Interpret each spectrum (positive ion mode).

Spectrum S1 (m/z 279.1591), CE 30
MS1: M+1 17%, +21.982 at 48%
[149.0233,100] C8H5O3+ loss of C8H18O
Annotation?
Tentatively Dibutyl phthalate, CCCCOC(=O)c1ccccc1C(=O)OCCCC or a related isomer (C16H22O4, [M+H]+). Likely class: Benzene and substituted derivatives. (p = 0.51). RT 2.3 min.
Chance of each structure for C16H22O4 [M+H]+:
- Dibutyl phthalate, CCCCOC(=O)c1ccccc1C(=O)OCCCC (0.32)
- Butyl isobutyl phthalate, CCCCOC(=O)c1ccccc1C(=O)OCC(C)C (0.06)
- Octyl hydrogen phthalate, CCCCCCCCOC(=O)c1ccccc1C(=O)O (0.06)
- Diisobutyl phthalate, CC(C)COC(=O)c1ccccc1C(=O)OCC(C)C (0.03)
- other (0.53)

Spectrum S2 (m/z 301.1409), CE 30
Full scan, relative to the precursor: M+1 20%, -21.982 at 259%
[301.1409,100] C16H22NaO4+ precursor; [97.0646,22] C6H9O+; [244.2634,19]; [99.0439,18] C5H7O2+; [101.0595,15] C5H9O2+; [123.0805,13] C8H11O+ loss of C8H11NaO3; [115.0751,10] C6H11O2+ loss of C10H11NaO2; [95.0854,8] C7H11+; [113.0599,7] C6H9O2+ loss of C10H13NaO2; [109.1010,7] C8H13+ loss of C8H9NaO4; [169.0867,7]; [137.0963,7] C9H13O+ loss of C7H9NaO3; [109.0647,6] C7H9O+ loss of C9H13NaO3; [118.1224,6]; [59.0603,6]; [245.2665,6]; [121.1009,5] C9H13+ loss of C7H9NaO4; [111.0439,5] C6H7O2+ loss of C10H15NaO2; [107.0854,5] C8H11+ loss of C8H11NaO4; [283.2055,5]; [69.0697,5] C5H9+; [157.0859,5] C8H13O3+ loss of C8H9NaO; [62.0599,5]; [111.0803,5] C7H11O+ loss of C9H11NaO3; [165.1636,5] C12H21+ loss of C4HNaO4; [159.1167,4] C12H15+ loss of C4H7NaO4; [125.0595,4] C7H9O2+ loss of C9H13NaO2; [166.1671,4]
Annotation?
Best ion formula, uncertain: C16H22NaO4+. (p = 0.56). RT 2.3 min.

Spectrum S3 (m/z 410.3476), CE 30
[85.1010,100] C6H13+; [57.0699,70] C4H9+; [71.0854,63] C5H11+; [97.0646,42] C6H9O+; [83.0851,37] C6H11+; [94.9958,33]; [87.0257,28]
Which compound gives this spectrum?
Tentatively 2-[2-[2-[2-(2-undecoxyethoxy)ethoxy]ethoxy]ethoxy]ethanol, CCCCCCCCCCCOCCOCCOCCOCCOCCO or a related isomer (C21H44O6, [M+NH4]+). This scan alone may not settle the call. (p = 0.56) The spectrum may be mixed. RT 2.3 min.
Chance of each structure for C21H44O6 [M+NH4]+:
- 2-[2-[2-[2-(2-undecoxyethoxy)ethoxy]ethoxy]ethoxy]ethanol, CCCCCCCCCCCOCCOCCOCCOCCOCCO (0.56)
- other (0.44)

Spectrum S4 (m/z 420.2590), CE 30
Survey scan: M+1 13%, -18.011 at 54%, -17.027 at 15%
[97.0645,100] C6H9O+; [99.0437,42] C5H7O2+; [373.3629,41]; [303.8417,39]
Identity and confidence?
Best ion formula, uncertain: C20H38NO8+. This scan alone may not settle the call. (p = 0.77). RT 2.3 min.

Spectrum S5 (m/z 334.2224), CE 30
[97.0648,100] C6H9O+; [113.0597,61] C6H9O2+; [101.0593,59] C5H9O2+; [131.0704,54] C6H11O3+; [123.0805,45] C8H11O+; [115.0754,41] C6H11O2+; [99.0441,32] C5H7O2+; [109.0645,32] C7H9O+; [169.0859,31] C9H13O3+ loss of C7H19NO3; [111.0795,29] C7H11O+; [59.0489,28] C3H7O+; [170.0116,28]; [68.9433,23]; [221.0308,22]
Best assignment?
Ion C16H32NO6+, likely [M+NH4]+ of C16H28O6; structure open. (p = 0.75) The spectrum may be mixed. RT 2.3 min.

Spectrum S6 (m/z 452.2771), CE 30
[311.2582,100] C19H35O3+ loss of C2H8NO4P; [133.0866,36] C6H13O3+; [105.9434,35]; [101.0432,33]; [88.1115,32] C5H14N+; [278.9652,28]
What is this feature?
Probably LPE 16:1, C21H42NO7P, as [M+H]+. (p = 0.75) The spectrum may be mixed. RT 2.3 min.

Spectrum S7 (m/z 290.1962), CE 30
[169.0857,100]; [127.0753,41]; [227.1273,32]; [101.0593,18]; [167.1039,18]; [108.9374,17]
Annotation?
Best ion formula, uncertain: C14H28NO5+. Some main peaks are unassigned, so the spectrum may be mixed. The spectrum may be mixed. RT 2.3 min.

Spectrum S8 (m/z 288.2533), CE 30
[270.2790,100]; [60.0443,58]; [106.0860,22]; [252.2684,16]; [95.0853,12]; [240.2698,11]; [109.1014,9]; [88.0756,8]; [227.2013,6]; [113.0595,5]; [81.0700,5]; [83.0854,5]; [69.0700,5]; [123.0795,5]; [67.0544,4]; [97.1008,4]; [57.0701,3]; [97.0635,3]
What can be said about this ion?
Ion formula C16H34NO3+; adduct and structure open. The spectrum may be mixed. RT 2.3 min.

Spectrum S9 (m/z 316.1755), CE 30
[111.0441,100] C6H7O2+; [102.0914,81] C5H12NO+; [216.1224,72] C10H18NO4+ loss of C5H8O2; [221.1178,57] C13H17O3+ loss of C2H9NO3; [193.1208,52]; [134.1172,47] C6H16NO2+ loss of C9H10O4
Best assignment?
Best ion formula, uncertain: C15H26NO6+. (p = 0.59) The spectrum may be mixed. RT 2.3 min.

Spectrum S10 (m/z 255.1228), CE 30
[123.0803,100] C8H11O+ loss of C5H8O4; [195.1381,96]; [237.1847,90]; [111.0442,81] C6H7O2+ loss of C7H12O3; [109.1011,65] C8H13+ loss of C5H6O5; [73.0995,40]
Identity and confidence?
Best ion formula, uncertain: C13H19O5+. This scan alone may not settle the call. (p = 0.88) The spectrum may be mixed. RT 2.3 min.

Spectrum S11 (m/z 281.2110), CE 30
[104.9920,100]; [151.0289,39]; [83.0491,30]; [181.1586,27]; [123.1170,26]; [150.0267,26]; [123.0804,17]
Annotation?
By mass alone: 123.1170 C9H15+, 123.0804 C8H11O+, 83.0491 C5H7O+. No confident formula. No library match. The spectrum may be mixed. RT 2.3 min.

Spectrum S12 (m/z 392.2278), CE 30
[97.0650,100] C6H9O+; [88.1120,71] C5H14N+; [149.0231,57] C8H5O3+; [99.0438,56] C5H7O2+; [113.0596,47] C6H9O2+; [101.0597,43] C5H9O2+; [109.0634,38]; [111.0436,29] C6H7O2+; [90.0184,27] C2H4NO3+
Which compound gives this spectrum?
Best ion formula, uncertain: C18H34NO8+. (p = 0.80) The spectrum may be mixed. RT 2.3 min.

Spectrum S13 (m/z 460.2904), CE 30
[119.0855,100] C9H11+; [135.0805,35] C9H11O+; [123.1172,21] C9H15+; [102.0914,18]; [76.9069,15]; [281.0173,15]; [59.0605,15]; [101.1105,13]
Best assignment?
Best ion formula, uncertain: C23H42NO8+. This spectrum alone may not be enough to confirm it. (p = 0.53) The spectrum may be mixed. RT 2.3 min.

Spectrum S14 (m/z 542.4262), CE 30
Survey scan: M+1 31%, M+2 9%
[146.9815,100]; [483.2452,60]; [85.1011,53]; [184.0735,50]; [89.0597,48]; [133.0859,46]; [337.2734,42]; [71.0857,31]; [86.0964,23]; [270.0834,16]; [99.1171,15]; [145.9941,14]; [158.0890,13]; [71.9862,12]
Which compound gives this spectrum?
By mass alone: 133.0859 C6H13O3+, 99.1171 C7H15+, 89.0597 C4H9O2+, 86.0964 C5H12N+, 85.1011 C6H13+, 71.0857 C5H11+. Often a marker: 133.0859 (polyethylene glycol unit), 89.0597 (polyethylene glycol unit); isomers are possible. No confident formula. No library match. RT 2.3 min.

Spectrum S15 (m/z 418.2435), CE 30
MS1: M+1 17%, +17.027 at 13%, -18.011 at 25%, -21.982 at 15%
[88.1118,100] C5H14N+; [123.0806,98] C8H11O+; [178.8029,80]; [99.0435,66] C5H7O2+; [357.8434,64]; [366.8439,61]
Identity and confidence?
Best ion formula, uncertain: C20H36NO8+. This scan alone may not settle the call. (p = 0.71). RT 2.3 min.

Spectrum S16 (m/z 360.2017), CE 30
[88.1120,100] C5H14N+; [99.0436,63] C5H7O2+; [109.1007,59] C8H13+; [115.0754,50] C6H11O2+; [73.9332,50]; [69.9855,48]; [69.0320,47]
Best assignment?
Best ion formula, uncertain: C17H30NO7+. This scan alone may not settle the call. (p = 0.85) The spectrum may be mixed. RT 2.3 min.

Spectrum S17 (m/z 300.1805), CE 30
[109.1012,100] C8H13+ loss of C7H13NO5; [123.0797,96] C8H11O+ loss of C7H15NO4; [208.1304,68]; [94.0192,58]
Best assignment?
Best ion formula, uncertain: C15H26NO5+. (p = 0.83) The spectrum may be mixed. RT 2.3 min.

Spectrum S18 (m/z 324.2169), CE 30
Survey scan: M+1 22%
[123.0806,100] C8H11O+; [109.1009,75] C8H13+; [63.9969,56]; [142.1238,55]; [50.9551,55]
Best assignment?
Best ion formula, uncertain: C18H30NO4+. (p = 0.78). RT 2.3 min.

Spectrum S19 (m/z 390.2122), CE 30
[88.1120,100]; [169.0866,76] C9H13O3+; [123.0807,62] C8H11O+; [99.0436,53] C5H7O2+; [82.0691,53]; [97.1025,46]
Which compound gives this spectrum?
Best ion formula, uncertain: C18H32NO8+. This scan alone may not settle the call. (p = 0.80) The spectrum may be mixed. RT 2.3 min.

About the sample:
Acquired on: Thermo Orbitrap ID-X Tribrid
Study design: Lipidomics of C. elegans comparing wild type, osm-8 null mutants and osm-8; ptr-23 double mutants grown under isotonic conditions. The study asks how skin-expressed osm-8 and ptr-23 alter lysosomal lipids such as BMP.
Method: positive mode lipidomics, C18
Run type: pooled QC
Sample: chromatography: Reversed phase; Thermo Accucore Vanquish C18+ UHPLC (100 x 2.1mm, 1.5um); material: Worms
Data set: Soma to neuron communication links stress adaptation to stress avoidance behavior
